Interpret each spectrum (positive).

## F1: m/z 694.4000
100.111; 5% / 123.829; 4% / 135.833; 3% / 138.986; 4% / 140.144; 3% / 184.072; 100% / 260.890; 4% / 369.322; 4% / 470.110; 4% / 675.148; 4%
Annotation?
Formula candidates: C37H57N3NaO8+ (score 0.17, explains 59%). By mass alone: 100.111 C6H14N+. Retention time: 31.7 min.

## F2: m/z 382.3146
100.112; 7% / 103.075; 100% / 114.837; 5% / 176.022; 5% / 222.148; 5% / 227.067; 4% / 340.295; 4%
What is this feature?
By mass alone: 103.075 C5H11O2+, 100.112 C6H14N+. Retention time: 29.4 min.

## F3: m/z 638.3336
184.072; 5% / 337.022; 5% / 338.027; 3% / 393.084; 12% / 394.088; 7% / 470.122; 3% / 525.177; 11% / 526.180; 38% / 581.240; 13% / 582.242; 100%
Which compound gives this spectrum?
Ion formula probably C33H54NO7P2+. This ion alone may not settle the call. Much of the strong signal is not assigned to this ion. Retention time: 30.2 min.

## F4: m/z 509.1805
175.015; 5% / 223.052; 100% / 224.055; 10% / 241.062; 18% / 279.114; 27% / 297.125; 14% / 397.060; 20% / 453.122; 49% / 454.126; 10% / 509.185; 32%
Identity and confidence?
Reads as metal adduct ion. Confidence 0.66. Retention time: 30.6 min.

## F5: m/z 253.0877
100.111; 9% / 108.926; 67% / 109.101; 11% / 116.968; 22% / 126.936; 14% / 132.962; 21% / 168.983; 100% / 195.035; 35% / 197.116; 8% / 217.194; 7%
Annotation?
By mass alone: 109.101 C8H13+. Retention time: 29.3 min.

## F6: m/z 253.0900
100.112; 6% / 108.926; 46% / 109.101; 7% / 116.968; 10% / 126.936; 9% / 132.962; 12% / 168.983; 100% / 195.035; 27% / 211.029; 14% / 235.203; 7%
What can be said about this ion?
By mass alone: 109.101 C8H13+. Retention time: 32.5 min.

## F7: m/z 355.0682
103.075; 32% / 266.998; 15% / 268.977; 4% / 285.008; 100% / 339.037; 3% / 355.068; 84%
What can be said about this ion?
Reads as siloxane background ion. Confidence 0.95. Retention time: 32.2 min.

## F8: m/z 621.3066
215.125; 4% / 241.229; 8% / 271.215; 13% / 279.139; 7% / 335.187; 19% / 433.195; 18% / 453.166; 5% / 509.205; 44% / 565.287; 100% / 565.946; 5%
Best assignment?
The ion is C33H51O7P2+. A better scan would help confirm this. Retention time: 30.2 min.

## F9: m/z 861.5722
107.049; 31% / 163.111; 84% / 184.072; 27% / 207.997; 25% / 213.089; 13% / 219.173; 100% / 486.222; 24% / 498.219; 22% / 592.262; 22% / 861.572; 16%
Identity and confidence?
By mass alone: 163.111 C11H15O+, 107.049 C7H7O+. Retention time: 28.7 min.

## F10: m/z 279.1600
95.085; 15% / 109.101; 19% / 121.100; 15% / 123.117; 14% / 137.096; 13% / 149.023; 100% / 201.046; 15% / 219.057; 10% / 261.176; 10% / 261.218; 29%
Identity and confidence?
Formula candidates: C13H27O4S+ (score 0.21, explains 62%). By mass alone: 137.096 C9H13O+, 123.117 C9H15+, 121.100 C9H13+, 109.101 C8H13+, 95.085 C7H11+. Retention time: 28.7 min.

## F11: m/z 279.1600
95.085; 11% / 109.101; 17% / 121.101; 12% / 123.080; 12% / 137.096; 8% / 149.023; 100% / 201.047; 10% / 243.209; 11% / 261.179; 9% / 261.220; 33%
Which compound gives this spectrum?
By mass alone: 137.096 C9H13O+, 123.080 C8H11O+, 121.101 C9H13+, 109.101 C8H13+, 95.085 C7H11+. Retention time: 30.0 min.

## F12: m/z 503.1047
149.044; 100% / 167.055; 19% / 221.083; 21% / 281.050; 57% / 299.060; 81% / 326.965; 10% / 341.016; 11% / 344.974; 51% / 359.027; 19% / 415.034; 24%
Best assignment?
By mass alone: 149.044 C5H9O5+. Retention time: 29.3 min.

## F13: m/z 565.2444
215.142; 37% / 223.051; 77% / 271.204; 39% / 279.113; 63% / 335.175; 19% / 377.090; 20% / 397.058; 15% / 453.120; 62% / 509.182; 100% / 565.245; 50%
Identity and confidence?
Ion formula probably C29H43O7P2+. Confidence 0.58. Retention time: 30.6 min.

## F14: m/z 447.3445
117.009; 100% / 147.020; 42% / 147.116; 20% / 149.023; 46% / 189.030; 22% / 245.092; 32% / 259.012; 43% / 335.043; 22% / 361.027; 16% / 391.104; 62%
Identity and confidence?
Ion formula probably C28H47O4+. This ion alone may not settle the call. Retention time: 30.1 min.

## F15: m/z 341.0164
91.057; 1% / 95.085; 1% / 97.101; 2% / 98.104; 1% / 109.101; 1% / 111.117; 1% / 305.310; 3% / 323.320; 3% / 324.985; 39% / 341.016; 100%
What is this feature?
Formula candidates: C10H15O9P2+ (score 0.33, explains 58%). Retention time: 32.2 min.

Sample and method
Species: Mus musculus
Mass spectrometer: LTQ Orbitrap Velos
Time: 4 days
Material: lung
Method: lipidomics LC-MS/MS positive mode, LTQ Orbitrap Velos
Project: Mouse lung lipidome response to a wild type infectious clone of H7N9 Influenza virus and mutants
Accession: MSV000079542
